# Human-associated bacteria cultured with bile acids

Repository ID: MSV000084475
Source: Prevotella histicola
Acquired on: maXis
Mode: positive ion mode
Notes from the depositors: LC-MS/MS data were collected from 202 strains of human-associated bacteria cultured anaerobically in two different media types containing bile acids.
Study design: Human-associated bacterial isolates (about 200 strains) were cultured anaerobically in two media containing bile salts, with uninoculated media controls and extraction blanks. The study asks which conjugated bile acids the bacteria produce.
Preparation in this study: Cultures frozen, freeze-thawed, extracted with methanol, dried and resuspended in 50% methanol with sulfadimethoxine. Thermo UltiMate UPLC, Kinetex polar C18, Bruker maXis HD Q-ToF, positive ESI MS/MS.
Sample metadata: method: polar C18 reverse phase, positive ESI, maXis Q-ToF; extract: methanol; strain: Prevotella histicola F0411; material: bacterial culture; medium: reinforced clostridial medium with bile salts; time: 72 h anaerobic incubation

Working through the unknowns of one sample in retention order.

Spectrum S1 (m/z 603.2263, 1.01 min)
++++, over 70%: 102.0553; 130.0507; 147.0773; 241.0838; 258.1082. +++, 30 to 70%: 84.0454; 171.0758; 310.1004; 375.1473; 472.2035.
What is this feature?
Tentative composition C23H35N6O13+.
Candidates for C23H34N6O13 [M+H]+, with the chance of each: CC(C)OC(=O)C1OCC(NC(=O)C2OCC(NC(=O)C3OCC(NC(=O)C4OCC(N=[N+]=[N-])C4O)C3O)C2O)C1O (0.07) | CC(O)C(NC(=O)C(CC(=O)O)NC(=O)C1CCC(=O)N1)C(=O)NC(CCC(=O)O)C(=O)NC(CCC(N)=O)C(=O)O (in silico) (0.04) | none of these (0.89)

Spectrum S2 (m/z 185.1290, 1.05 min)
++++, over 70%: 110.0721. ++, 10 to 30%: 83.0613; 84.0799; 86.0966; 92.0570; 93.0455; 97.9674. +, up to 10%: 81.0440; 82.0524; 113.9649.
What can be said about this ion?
Fragments: 86.0966 C5H12N+, 83.0613 C4H7N2+. Tentative composition C9H17N2O2+.

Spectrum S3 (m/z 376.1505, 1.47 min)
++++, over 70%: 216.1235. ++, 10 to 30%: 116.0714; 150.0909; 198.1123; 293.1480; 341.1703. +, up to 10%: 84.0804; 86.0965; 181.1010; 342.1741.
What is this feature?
By mass alone: 116.0714 C5H10NO2+, 86.0965 C5H12N+, 84.0804 C5H10N+. Ranked ion formulas (unconfirmed): C18H22N3O6+, score 0.54. If right, neutral C18H21N3O6, [M+H]+. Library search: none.

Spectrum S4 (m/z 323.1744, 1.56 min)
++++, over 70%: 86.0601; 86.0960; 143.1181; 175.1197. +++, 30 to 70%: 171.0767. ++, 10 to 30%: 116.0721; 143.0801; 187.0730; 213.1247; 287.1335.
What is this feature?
By mass alone: 143.1181 C7H15N2O+, 86.0960 C5H12N+, 86.0601 C4H8NO+. No formula scored well. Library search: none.

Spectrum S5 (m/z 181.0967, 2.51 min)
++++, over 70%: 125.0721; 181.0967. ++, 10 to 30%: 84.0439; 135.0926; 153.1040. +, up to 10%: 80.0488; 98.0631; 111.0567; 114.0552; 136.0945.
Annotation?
Tentative composition C9H13N2O2+.

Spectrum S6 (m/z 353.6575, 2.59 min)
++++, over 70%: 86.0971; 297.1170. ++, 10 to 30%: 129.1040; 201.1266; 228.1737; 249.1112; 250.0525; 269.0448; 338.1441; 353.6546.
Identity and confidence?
By mass alone: 86.0971 C5H12N+. No formula scored well. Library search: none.

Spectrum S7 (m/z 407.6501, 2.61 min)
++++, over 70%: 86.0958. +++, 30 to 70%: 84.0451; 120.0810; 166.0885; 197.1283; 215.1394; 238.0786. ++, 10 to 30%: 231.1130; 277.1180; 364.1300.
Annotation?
By mass alone: 120.0810 C8H10N+, 86.0958 C5H12N+, 84.0451 C4H6NO+. No formula scored well. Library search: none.

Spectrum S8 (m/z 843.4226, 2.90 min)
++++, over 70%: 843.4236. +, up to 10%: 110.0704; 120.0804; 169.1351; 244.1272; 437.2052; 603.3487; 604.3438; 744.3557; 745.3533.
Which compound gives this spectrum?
Ion C38H60N8NaO12+, likely [M+Na]+ of C38H60N8O12; structure open. Another ion of the same compound would help confirm this.

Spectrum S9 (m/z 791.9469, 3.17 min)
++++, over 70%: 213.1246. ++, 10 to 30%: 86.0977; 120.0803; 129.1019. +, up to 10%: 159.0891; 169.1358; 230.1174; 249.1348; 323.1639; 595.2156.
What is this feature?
By mass alone: 120.0803 C8H10N+. No formula scored well. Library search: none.

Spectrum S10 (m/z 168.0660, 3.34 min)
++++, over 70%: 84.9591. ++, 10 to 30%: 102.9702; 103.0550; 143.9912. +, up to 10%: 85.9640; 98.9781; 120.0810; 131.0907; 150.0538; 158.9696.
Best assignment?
Tentative composition C8H10NO3+. Some main peaks are unassigned, so the spectrum may be mixed.

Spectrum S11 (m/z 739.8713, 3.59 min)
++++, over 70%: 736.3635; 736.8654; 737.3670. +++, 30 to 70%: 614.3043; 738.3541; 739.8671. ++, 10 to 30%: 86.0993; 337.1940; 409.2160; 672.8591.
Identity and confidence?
No formula scored well. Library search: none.

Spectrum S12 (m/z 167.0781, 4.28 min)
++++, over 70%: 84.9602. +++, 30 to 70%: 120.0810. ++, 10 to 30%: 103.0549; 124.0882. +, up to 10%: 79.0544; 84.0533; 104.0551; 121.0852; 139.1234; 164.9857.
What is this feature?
By mass alone: 120.0810 C8H10N+. No formula scored well. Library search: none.

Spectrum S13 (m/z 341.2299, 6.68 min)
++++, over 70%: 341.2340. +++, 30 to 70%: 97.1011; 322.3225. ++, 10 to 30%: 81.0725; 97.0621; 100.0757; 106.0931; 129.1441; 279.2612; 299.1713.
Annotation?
By mass alone: 97.1011 C7H13+. No formula scored well. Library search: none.
